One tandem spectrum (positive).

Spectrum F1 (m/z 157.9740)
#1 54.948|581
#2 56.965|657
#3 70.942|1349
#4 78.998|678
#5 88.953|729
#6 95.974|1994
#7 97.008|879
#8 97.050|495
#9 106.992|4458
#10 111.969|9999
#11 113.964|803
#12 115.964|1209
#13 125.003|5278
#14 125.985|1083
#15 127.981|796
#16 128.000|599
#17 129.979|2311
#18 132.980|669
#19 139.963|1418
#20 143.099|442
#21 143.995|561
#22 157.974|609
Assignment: Likely inorganic or metal-containing ion. tR 313 s.

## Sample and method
Instrument: Q Exactive
Method: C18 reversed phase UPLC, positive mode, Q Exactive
Run type: blank
Dataset: Massive Cotton pos gutcontent faeces
